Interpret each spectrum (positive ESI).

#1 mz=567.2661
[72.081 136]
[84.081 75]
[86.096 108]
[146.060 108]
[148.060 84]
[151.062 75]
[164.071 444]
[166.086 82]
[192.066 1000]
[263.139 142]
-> [M+H]+ of C26H38N4O10; probably CCC1(C)Oc2cc(ccc2O)C(O)C(NC)C(=O)NC(C(C)C)C(=O)NC1C(=O)NC(CCC(=O)O)C(=O)O or a near isomer. Likely class: Carboxylic acids and derivatives. (p = 0.74). Observed at 168 s.
Annotated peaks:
72.081 = C4H10N+
84.081 = C5H10N+
86.096 = C5H12N+
146.060 = C9H8NO+
148.060 = C5H10NO4+
164.071 = C9H10NO2+
166.086 = C9H12NO2+
192.066 = C10H10NO3+
263.139 = C14H19N2O3+
Ranked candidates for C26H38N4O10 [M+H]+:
CCC1(C)Oc2cc(ccc2O)C(O)C(NC)C(=O)NC(C(C)C)C(=O)NC1C(=O)NC(CCC(=O)O)C(=O)O: 74%
none of these: 26%

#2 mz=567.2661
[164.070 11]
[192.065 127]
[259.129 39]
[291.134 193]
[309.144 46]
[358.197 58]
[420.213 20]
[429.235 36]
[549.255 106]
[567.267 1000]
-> [M+H]+ of C26H38N4O10; a weak lead is CCC1(C)Oc2cc(ccc2O)C(O)C(NC)C(=O)NC(C(C)C)C(=O)NC1C(=O)NC(CCC(=O)O)C(=O)O or something close to it. A better scan would help confirm this. (p = 0.70). Observed at 169 s.
Annotated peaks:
164.070 = C9H10NO2+
192.065 = C10H10NO3+
259.129 = C11H19N2O5+
291.134 = C15H19N2O4+
309.144 = C15H21N2O5+
358.197 = C16H28N3O6+
549.255 = C26H37N4O9+ (H2O lost)
567.267 = precursor
Ranked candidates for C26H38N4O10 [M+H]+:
CCC1(C)Oc2cc(ccc2O)C(O)C(NC)C(=O)NC(C(C)C)C(=O)NC1C(=O)NC(CCC(=O)O)C(=O)O: 70%
none of these: 30%

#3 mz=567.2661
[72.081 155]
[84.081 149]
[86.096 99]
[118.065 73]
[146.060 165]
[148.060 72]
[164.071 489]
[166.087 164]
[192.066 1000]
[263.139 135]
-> [M+H]+ of C26H38N4O10; probably CCC1(C)Oc2cc(ccc2O)C(O)C(NC)C(=O)NC(C(C)C)C(=O)NC1C(=O)NC(CCC(=O)O)C(=O)O or a near isomer. Likely class: Carboxylic acids and derivatives. (p = 0.74). Observed at 169 s.
Annotated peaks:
72.081 = C4H10N+
84.081 = C5H10N+
86.096 = C5H12N+
118.065 = C8H8N+
146.060 = C9H8NO+
148.060 = C5H10NO4+
164.071 = C9H10NO2+
166.087 = C9H12NO2+
192.066 = C10H10NO3+
263.139 = C14H19N2O3+
Ranked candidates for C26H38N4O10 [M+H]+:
CCC1(C)Oc2cc(ccc2O)C(O)C(NC)C(=O)NC(C(C)C)C(=O)NC1C(=O)NC(CCC(=O)O)C(=O)O: 74%
none of these: 26%

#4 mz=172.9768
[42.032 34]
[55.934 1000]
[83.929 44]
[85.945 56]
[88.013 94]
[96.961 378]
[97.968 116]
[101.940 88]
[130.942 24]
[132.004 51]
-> Reads as inorganic or metal-containing ion. (p = 0.80). Observed at 170 s.

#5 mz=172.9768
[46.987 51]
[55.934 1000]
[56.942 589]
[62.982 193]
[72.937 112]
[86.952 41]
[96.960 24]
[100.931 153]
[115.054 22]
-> Reads as inorganic or metal-containing ion. (p = 0.80). Observed at 170 s.

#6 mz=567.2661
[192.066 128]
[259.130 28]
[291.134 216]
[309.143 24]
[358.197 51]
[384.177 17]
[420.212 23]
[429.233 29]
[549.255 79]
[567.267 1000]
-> [M+H]+ of C26H38N4O10; a weak lead is CCC1(C)Oc2cc(ccc2O)C(O)C(NC)C(=O)NC(C(C)C)C(=O)NC1C(=O)NC(CCC(=O)O)C(=O)O or something close to it. A better scan would help confirm this. (p = 0.70). Observed at 170 s.
Annotated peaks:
259.130 = C14H17N3O2+•
291.134 = C15H19N2O4+
309.143 = C15H21N2O5+
358.197 = C16H28N3O6+
420.212 = C21H30N3O6+
429.233 = C19H33N4O7+
549.255 = C26H37N4O9+ (H2O lost)
567.267 = precursor
Ranked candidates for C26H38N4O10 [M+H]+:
CCC1(C)Oc2cc(ccc2O)C(O)C(NC)C(=O)NC(C(C)C)C(=O)NC1C(=O)NC(CCC(=O)O)C(=O)O: 70%
none of these: 30%

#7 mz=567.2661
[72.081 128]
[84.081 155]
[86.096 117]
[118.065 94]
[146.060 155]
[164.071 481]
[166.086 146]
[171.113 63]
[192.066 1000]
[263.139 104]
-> [M+H]+ of C26H38N4O10; probably CCC1(C)Oc2cc(ccc2O)C(O)C(NC)C(=O)NC(C(C)C)C(=O)NC1C(=O)NC(CCC(=O)O)C(=O)O or a near isomer. Likely class: Carboxylic acids and derivatives. (p = 0.74). Observed at 171 s.
Annotated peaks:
72.081 = C4H10N+
84.081 = C5H10N+
86.096 = C5H12N+
118.065 = C8H8N+
146.060 = C9H8NO+
164.071 = C9H10NO2+
166.086 = C9H12NO2+
171.113 = C8H15N2O2+
192.066 = C10H10NO3+
263.139 = C14H19N2O3+
Ranked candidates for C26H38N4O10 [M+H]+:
CCC1(C)Oc2cc(ccc2O)C(O)C(NC)C(=O)NC(C(C)C)C(=O)NC1C(=O)NC(CCC(=O)O)C(=O)O: 74%
none of these: 26%

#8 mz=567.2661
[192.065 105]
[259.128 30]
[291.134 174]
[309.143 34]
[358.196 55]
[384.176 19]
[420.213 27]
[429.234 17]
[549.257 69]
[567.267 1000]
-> [M+H]+ of C26H38N4O10; a weak lead is CCC1(C)Oc2cc(ccc2O)C(O)C(NC)C(=O)NC(C(C)C)C(=O)NC1C(=O)NC(CCC(=O)O)C(=O)O or something close to it. A better scan would help confirm this. (p = 0.70). Observed at 172 s.
Annotated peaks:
192.065 = C10H10NO3+
259.128 = C11H19N2O5+
291.134 = C15H19N2O4+
309.143 = C15H21N2O5+
358.196 = C16H28N3O6+
384.176 = C17H26N3O7+
429.234 = C19H33N4O7+
567.267 = precursor
Ranked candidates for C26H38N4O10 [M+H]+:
CCC1(C)Oc2cc(ccc2O)C(O)C(NC)C(=O)NC(C(C)C)C(=O)NC1C(=O)NC(CCC(=O)O)C(=O)O: 70%
none of these: 30%

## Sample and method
Species: Aspergillus section Flavi
Instrument: Agilent Quadrupole Time-of-Flight LC/MS
Sample metadata: extract: isopropanol:ethyl acetate (1:3) with 1% formic acid; medium: Czapek yeast agar (CYA); material: agar culture plugs; time: 7 days
Data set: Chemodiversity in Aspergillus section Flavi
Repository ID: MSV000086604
